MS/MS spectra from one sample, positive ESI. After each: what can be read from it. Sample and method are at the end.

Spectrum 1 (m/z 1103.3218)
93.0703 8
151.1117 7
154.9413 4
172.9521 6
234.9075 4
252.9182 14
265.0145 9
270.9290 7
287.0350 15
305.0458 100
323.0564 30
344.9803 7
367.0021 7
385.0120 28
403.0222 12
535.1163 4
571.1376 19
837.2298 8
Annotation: Small ions: 151.1117 C10H15O+, 93.0703 C7H9+. Eluted at 4.0 min.

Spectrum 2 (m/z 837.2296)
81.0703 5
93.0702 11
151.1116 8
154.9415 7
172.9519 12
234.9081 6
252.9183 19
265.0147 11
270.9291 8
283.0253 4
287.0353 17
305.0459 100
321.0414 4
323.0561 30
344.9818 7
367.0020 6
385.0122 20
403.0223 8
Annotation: Ion formula C34H45O24+; adduct and structure open. This scan alone may not settle the call. Eluted at 4.0 min.

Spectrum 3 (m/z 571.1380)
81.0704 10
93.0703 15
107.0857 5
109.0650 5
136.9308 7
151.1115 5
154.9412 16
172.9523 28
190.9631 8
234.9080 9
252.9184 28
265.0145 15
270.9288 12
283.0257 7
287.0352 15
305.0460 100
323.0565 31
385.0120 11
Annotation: Small ions: 151.1115 C10H15O+, 107.0857 C8H11+, 93.0703 C7H9+, 81.0704 C6H9+. Eluted at 4.0 min.

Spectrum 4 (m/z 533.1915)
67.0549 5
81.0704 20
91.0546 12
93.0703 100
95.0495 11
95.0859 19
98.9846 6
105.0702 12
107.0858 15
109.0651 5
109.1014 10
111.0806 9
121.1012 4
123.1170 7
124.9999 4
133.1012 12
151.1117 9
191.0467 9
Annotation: Small ions: 151.1117 C10H15O+, 133.1012 C10H13+, 123.1170 C9H15+, 111.0806 C7H11O+, 109.1014 C8H13+, 109.0651 C7H9O+, 107.0858 C8H11+, 105.0702 C8H9+, 95.0859 C7H11+, 95.0495 C6H7O+, 93.0703 C7H9+, 91.0546 C7H7+, 81.0704 C6H9+. Eluted at 4.0 min.

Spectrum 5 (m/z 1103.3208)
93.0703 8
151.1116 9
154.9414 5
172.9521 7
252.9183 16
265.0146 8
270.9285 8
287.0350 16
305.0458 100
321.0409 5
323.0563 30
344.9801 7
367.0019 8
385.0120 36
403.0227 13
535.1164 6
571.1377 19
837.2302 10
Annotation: Small ions: 151.1116 C10H15O+, 93.0703 C7H9+. Eluted at 4.0 min.

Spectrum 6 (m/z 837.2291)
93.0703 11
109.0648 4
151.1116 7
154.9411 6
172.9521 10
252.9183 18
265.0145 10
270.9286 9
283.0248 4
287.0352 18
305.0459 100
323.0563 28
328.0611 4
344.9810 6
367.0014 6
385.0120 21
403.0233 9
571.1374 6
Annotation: Ion formula C34H45O24+; adduct and structure open. This scan alone may not settle the call. Eluted at 4.0 min.

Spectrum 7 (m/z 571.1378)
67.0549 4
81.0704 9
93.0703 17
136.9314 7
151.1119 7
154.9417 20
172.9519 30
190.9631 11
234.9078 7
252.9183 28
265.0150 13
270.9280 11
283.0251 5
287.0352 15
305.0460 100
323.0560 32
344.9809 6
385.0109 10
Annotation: Small ions: 151.1119 C10H15O+, 93.0703 C7H9+, 81.0704 C6H9+. Eluted at 4.0 min.

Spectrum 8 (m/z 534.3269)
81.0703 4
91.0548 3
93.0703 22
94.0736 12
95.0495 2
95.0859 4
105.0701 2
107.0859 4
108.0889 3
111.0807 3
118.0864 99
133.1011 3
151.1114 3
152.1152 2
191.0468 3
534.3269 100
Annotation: Ion formula C26H48NO10+; adduct and structure open. This scan alone may not settle the call. Eluted at 4.0 min.
Peak assignments: 93.0703 C7H9+; 95.0859 C7H11+; 534.3269 precursor

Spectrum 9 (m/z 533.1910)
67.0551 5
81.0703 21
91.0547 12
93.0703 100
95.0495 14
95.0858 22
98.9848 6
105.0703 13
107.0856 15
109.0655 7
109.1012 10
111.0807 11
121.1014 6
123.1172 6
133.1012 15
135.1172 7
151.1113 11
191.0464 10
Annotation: Small ions: 135.1172 C10H15+, 133.1012 C10H13+, 123.1172 C9H15+, 121.1014 C9H13+, 111.0807 C7H11O+, 109.1012 C8H13+, 107.0856 C8H11+, 105.0703 C8H9+, 95.0858 C7H11+, 95.0495 C6H7O+, 93.0703 C7H9+, 91.0547 C7H7+, 81.0703 C6H9+. Eluted at 4.0 min.

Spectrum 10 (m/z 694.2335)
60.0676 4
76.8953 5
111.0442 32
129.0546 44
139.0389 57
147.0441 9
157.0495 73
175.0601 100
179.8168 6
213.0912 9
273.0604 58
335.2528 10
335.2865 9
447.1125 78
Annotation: C32H40NO16+; most likely C32H36O16 as [M+NH4]+. No structure assigned. Eluted at 4.0 min.
Peak assignments: 111.0442 C6H7O2+; 129.0546 C6H9O3+; 139.0389 C7H7O3+; 147.0441 C9H7O2+; 157.0495 C7H9O4+; 175.0601 C7H11O5+; 213.0912 C14H13O2+; 273.0604 C11H13O8+; 447.1125 C18H23O13+

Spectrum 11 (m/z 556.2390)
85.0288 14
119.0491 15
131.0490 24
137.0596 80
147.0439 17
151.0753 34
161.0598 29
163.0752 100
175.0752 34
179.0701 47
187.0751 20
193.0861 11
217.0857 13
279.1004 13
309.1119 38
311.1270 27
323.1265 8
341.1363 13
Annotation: Tentatively COc1cc(C(OC2OC(CO)C(O)C(O)C2O)C(CO)Oc2ccc(C=CCO)cc2OC)ccc1O or a related isomer (C26H34O12, [M+NH4]+). Eluted at 4.1 min.
Ranked candidates for C26H34O12 [M+NH4]+: Citrusin A, COc1cc(C=CCO)ccc1OC(CO)C(O)c1ccc(OC2OC(CO)C(O)C(O)C2O)c(OC)c1, p=0.30; COc1ccc(C(OC2OC(CO)C(O)C(O)C2O)C(CO)Oc2ccc(C=CCO)cc2OC)cc1O, p=0.13; COc1cc(C(OC2OC(CO)C(O)C(O)C2O)C(CO)Oc2ccc(C=CCO)cc2OC)ccc1O, p=0.11; COc1cc(C(O)C(CO)Oc2ccc(C=CCOC3OC(CO)C(O)C(O)C3O)cc2OC)ccc1O, p=0.07; COc1cc(C(O)C(COC2OC(CO)C(O)C(O)C2O)Oc2ccc(C=CCO)cc2OC)ccc1O, p=0.07; none of these, p=0.32
Peak assignments: 85.0288 C4H5O2+; 119.0491 C8H7O+; 131.0490 C9H7O+; 137.0596 C8H9O2+; 147.0439 C9H7O2+; 151.0753 C9H11O2+; 161.0598 C10H9O2+; 163.0752 C10H11O2+; 175.0752 C11H11O2+; 179.0701 C10H11O3+; 187.0751 C12H11O2+; 193.0861 C11H13O3+; 217.0857 C13H13O3+

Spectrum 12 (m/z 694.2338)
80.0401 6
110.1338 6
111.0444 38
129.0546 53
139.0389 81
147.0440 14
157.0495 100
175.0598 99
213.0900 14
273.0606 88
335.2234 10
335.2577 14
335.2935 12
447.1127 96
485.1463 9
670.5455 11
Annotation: C32H40NO16+; most likely C32H36O16 as [M+NH4]+. No structure assigned. Eluted at 4.1 min.
Peak assignments: 111.0444 C6H7O2+; 129.0546 C6H9O3+; 139.0389 C7H7O3+; 147.0440 C9H7O2+; 157.0495 C7H9O4+; 175.0598 C7H11O5+; 273.0606 C11H13O8+; 447.1127 C18H23O13+

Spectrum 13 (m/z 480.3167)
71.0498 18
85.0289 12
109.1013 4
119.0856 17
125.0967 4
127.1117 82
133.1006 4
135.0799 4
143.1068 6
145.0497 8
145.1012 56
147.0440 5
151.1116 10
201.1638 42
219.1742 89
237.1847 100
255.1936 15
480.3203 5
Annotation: C23H46NO9+; most likely C23H42O9 as [M+NH4]+. No structure assigned. Eluted at 4.1 min.
Peak assignments: 71.0498 C4H7O+; 85.0289 C4H5O2+; 109.1013 C8H13+; 119.0856 C9H11+; 125.0967 C8H13O+; 127.1117 C8H15O+; 135.0799 C9H11O+; 143.1068 C8H15O2+; 145.0497 C6H9O4+; 145.1012 C11H13+; 147.0440 C9H7O2+; 151.1116 C10H15O+; 201.1638 C15H21+; 219.1742 C15H23O+; 237.1847 C15H25O2+; 480.3203 precursor

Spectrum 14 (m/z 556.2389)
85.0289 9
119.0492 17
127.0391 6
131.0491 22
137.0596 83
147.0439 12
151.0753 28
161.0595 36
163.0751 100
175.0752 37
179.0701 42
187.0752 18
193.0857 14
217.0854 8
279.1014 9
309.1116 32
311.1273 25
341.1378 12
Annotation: Tentatively COc1cc(C(OC2OC(CO)C(O)C(O)C2O)C(CO)Oc2ccc(C=CCO)cc2OC)ccc1O or a related isomer (C26H34O12, [M+NH4]+). Eluted at 4.1 min.
Ranked candidates for C26H34O12 [M+NH4]+: Citrusin A, COc1cc(C=CCO)ccc1OC(CO)C(O)c1ccc(OC2OC(CO)C(O)C(O)C2O)c(OC)c1, p=0.30; COc1ccc(C(OC2OC(CO)C(O)C(O)C2O)C(CO)Oc2ccc(C=CCO)cc2OC)cc1O, p=0.13; COc1cc(C(OC2OC(CO)C(O)C(O)C2O)C(CO)Oc2ccc(C=CCO)cc2OC)ccc1O, p=0.11; COc1cc(C(O)C(CO)Oc2ccc(C=CCOC3OC(CO)C(O)C(O)C3O)cc2OC)ccc1O, p=0.07; COc1cc(C(O)C(COC2OC(CO)C(O)C(O)C2O)Oc2ccc(C=CCO)cc2OC)ccc1O, p=0.07; none of these, p=0.32
Peak assignments: 85.0289 C4H5O2+; 119.0492 C8H7O+; 127.0391 C6H7O3+; 131.0491 C9H7O+; 137.0596 C8H9O2+; 147.0439 C9H7O2+; 151.0753 C9H11O2+; 161.0595 C10H9O2+; 163.0751 C10H11O2+; 175.0752 C11H11O2+; 179.0701 C10H11O3+; 187.0752 C12H11O2+; 193.0857 C11H13O3+; 217.0854 C13H13O3+; 279.1014 C18H15O3+

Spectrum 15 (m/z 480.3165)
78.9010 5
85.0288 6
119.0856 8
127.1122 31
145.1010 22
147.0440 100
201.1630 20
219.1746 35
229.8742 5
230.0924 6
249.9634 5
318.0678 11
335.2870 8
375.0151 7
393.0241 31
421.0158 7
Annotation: C23H46NO9+; most likely C23H42O9 as [M+NH4]+. No structure assigned. This scan alone may not settle the call. Eluted at 4.1 min.
Peak assignments: 85.0288 C4H5O2+; 119.0856 C9H11+; 127.1122 C8H15O+; 145.1010 C11H13+; 147.0440 C9H7O2+; 201.1630 C15H21+; 219.1746 C15H23O+

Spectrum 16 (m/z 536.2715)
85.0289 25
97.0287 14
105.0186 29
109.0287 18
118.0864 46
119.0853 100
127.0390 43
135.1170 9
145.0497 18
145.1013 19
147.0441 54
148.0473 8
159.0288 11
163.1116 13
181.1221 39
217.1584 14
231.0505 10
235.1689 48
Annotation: Tentative composition C24H42NO12+. This scan alone may not settle the call. Eluted at 4.1 min.
Peak assignments: 85.0289 C4H5O2+; 97.0287 C5H5O2+; 105.0186 C3H5O4+; 109.0287 C6H5O2+; 119.0853 C9H11+; 127.0390 C6H7O3+; 135.1170 C10H15+; 145.0497 C6H9O4+; 145.1013 C11H13+; 147.0441 C9H7O2+; 159.0288 C6H7O5+; 163.1116 C11H15O+; 181.1221 C11H17O2+; 217.1584 C15H21O+; 231.0505 C9H11O7+; 235.1689 C15H23O2+

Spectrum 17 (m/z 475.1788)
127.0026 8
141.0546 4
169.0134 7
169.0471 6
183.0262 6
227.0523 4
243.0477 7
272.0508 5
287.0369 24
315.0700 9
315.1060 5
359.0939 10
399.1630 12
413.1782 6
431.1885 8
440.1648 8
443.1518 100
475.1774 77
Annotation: Tentative composition C19H32NaO12+. This ion alone may not settle the call. Eluted at 4.1 min.
Peak assignments: 127.0026 C5H3O4+; 141.0546 C7H9O3+; 169.0134 C7H5O5+; 169.0471 C6H10NaO4+; 183.0262 C6H8NaO5+; 227.0523 C8H12NaO6+; 243.0477 C8H12NaO7+; 287.0369 C9H12NaO9+; 315.1060 C12H20NaO8+; 399.1630 C17H28NaO9+ (loss of C2H4O3); 413.1782 C18H30NaO9+ (loss of CH2O3); 431.1885 C18H32NaO10+ (loss of CO2); 443.1518 C18H28NaO11+ (loss of CH4O); 475.1774 precursor

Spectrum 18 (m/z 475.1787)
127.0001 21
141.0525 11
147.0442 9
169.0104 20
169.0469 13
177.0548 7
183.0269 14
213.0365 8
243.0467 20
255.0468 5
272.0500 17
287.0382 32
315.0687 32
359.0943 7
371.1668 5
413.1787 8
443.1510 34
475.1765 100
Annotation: Tentative composition C19H32NaO12+. This ion alone may not settle the call. Eluted at 4.2 min.
Peak assignments: 127.0001 C3H4NaO4+; 141.0525 C5H10NaO3+; 147.0442 C9H7O2+; 169.0104 C5H6NaO5+; 169.0469 C6H10NaO4+; 177.0548 C10H9O3+; 183.0269 C6H8NaO5+; 213.0365 C7H10NaO6+; 287.0382 C9H12NaO9+; 315.0687 C11H16NaO9+; 359.0943 C13H20NaO10+; 413.1787 C18H30NaO9+ (loss of CH2O3); 475.1765 precursor

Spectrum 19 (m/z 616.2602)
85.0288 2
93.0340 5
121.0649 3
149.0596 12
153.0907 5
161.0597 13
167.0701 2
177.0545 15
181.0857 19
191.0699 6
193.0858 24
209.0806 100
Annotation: Tentatively COc1cc(C=CCO)cc(OC)c1OC(CO)C(O)c1cc(OC)c(OC2OC(CO)C(O)C(O)C2O)c(OC)c1 or a related isomer (C28H38O14, [M+NH4]+). Likely class: Lignan glycosides. Eluted at 4.3 min.
Ranked candidates for C28H38O14 [M+NH4]+: COc1cc(C=CCO)cc(OC)c1OC(CO)C(O)c1cc(OC)c(OC2OC(CO)C(O)C(O)C2O)c(OC)c1, p=0.11; COc1cc(C(O)C(COC2OC(CO)C(O)C(O)C2O)Oc2c(OC)cc(C=CCO)cc2OC)cc(OC)c1O, p=0.09; COc1cc(C(O)C(CO)Oc2c(OC)cc(C=CCOC3OC(CO)C(O)C(O)C3O)cc2OC)cc(OC)c1O, p=0.04; COc1cc(C(O)C(COC2C(O)OC(CO)C(O)C2O)Oc2c(OC)cc(C=CCO)cc2OC)cc(OC)c1O, p=0.03; none of these, p=0.73
Peak assignments: 93.0340 C6H5O+; 149.0596 C9H9O2+; 153.0907 C9H13O2+; 161.0597 C10H9O2+; 177.0545 C10H9O3+; 181.0857 C10H13O3+; 191.0699 C11H11O3+; 193.0858 C11H13O3+; 209.0806 C11H13O4+

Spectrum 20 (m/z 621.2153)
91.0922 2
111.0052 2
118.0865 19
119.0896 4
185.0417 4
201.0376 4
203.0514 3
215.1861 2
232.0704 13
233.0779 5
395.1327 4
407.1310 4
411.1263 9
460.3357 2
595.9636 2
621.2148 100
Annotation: C28H38NaO14+; most likely C28H38O14 as [M+Na]+. No structure assigned. Eluted at 4.3 min.
Ranked candidates for C28H38O14 [M+Na]+: COc1cc(C(O)C(COC2C(O)OC(CO)C(O)C2O)Oc2c(OC)cc(C=CCO)cc2OC)cc(OC)c1O, p=0.06; COc1cc(C(O)C(COC2OC(CO)C(O)C(O)C2O)Oc2c(OC)cc(C=CCO)cc2OC)cc(OC)c1O, p=0.05; none of these, p=0.89
Peak assignments: 111.0052 C3H4NaO3+; 185.0417 C6H10NaO5+; 201.0376 C6H10NaO6+; 232.0704 C11H13NaO4+•; 233.0779 C11H14NaO4+; 395.1327 C17H24NaO9+; 407.1310 C18H24NaO9+; 411.1263 C17H24NaO10+; 621.2148 precursor

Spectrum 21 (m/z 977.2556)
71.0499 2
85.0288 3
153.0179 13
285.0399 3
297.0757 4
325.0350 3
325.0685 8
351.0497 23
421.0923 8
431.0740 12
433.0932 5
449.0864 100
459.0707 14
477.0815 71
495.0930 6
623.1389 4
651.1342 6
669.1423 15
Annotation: Tentative composition C44H49O25+. Eluted at 4.3 min.
Peak assignments: 153.0179 C7H5O4+; 351.0497 C19H11O7+; 421.0923 C23H17O8+; 433.0932 C24H17O8+; 449.0864 C24H17O9+; 459.0707 C25H15O9+; 477.0815 C25H17O10+; 495.0930 C25H19O11+; 623.1389 C31H27O14+; 651.1342 C32H27O15+

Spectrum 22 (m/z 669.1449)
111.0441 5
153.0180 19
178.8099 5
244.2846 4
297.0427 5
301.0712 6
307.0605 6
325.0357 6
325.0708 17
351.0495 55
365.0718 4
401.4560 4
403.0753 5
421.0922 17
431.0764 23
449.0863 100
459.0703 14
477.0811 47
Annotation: C32H29O16+; most likely C32H28O16 as [M+H]+. No structure assigned. Eluted at 4.3 min.
Peak assignments: 111.0441 C6H7O2+; 153.0180 C7H5O4+; 301.0712 C16H13O6+; 307.0605 C18H11O5+; 325.0708 C18H13O6+; 351.0495 C19H11O7+; 365.0718 C13H17O12+; 421.0922 C23H17O8+; 431.0764 C24H15O8+; 449.0863 C24H17O9+; 459.0703 C25H15O9+; 477.0811 C25H17O10+

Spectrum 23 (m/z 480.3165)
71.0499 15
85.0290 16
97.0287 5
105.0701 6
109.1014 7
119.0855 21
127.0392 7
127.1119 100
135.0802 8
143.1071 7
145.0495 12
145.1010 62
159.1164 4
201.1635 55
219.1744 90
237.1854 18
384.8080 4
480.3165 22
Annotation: C23H46NO9+; most likely C23H42O9 as [M+NH4]+. No structure assigned. Eluted at 4.4 min.
Peak assignments: 71.0499 C4H7O+; 85.0290 C4H5O2+; 97.0287 C5H5O2+; 105.0701 C8H9+; 109.1014 C8H13+; 119.0855 C9H11+; 127.0392 C6H7O3+; 127.1119 C8H15O+; 135.0802 C9H11O+; 143.1071 C8H15O2+; 145.0495 C6H9O4+; 145.1010 C11H13+; 201.1635 C15H21+; 219.1744 C15H23O+; 237.1854 C15H25O2+; 480.3165 precursor

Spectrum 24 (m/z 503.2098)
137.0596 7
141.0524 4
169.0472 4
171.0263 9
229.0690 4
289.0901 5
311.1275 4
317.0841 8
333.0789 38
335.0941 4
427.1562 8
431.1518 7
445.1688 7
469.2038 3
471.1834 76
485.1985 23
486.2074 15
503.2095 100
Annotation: C21H36NaO12+; most likely C21H36O12 as [M+Na]+. No structure assigned. This scan alone may not settle the call. Eluted at 4.4 min.
Peak assignments: 137.0596 C8H9O2+; 141.0524 C5H10NaO3+; 169.0472 C6H10NaO4+; 171.0263 C5H8NaO5+; 229.0690 C8H14NaO6+; 289.0901 C10H18NaO8+; 317.0841 C11H18NaO9+; 333.0789 C11H18NaO10+; 431.1518 C17H28NaO11+ (loss of C4H8O); 445.1688 C18H30NaO11+ (loss of C3H6O); 471.1834 C20H32NaO11+ (loss of CH4O); 485.1985 C21H34NaO11+ (loss of H2O); 486.2074 C21H35NaO11+•; 503.2095 precursor

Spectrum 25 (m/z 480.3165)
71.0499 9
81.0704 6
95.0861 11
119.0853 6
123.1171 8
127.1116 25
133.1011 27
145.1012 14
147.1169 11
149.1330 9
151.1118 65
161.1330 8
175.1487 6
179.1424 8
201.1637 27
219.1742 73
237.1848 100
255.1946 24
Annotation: C23H46NO9+; most likely C23H42O9 as [M+NH4]+. No structure assigned. Eluted at 4.4 min.
Peak assignments: 71.0499 C4H7O+; 81.0704 C6H9+; 95.0861 C7H11+; 119.0853 C9H11+; 123.1171 C9H15+; 127.1116 C8H15O+; 133.1011 C10H13+; 145.1012 C11H13+; 147.1169 C11H15+; 149.1330 C11H17+; 151.1118 C10H15O+; 161.1330 C12H17+; 175.1487 C13H19+; 179.1424 C12H19O+; 201.1637 C15H21+; 219.1742 C15H23O+; 237.1848 C15H25O2+

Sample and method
Organism: Paeonia
MS platform: Orbitrap Fusion
Study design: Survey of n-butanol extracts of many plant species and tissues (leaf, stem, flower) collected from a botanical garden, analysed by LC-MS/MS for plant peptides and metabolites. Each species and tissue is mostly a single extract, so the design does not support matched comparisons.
Setting: botanical garden, adult live plants
Material: leaf
Study: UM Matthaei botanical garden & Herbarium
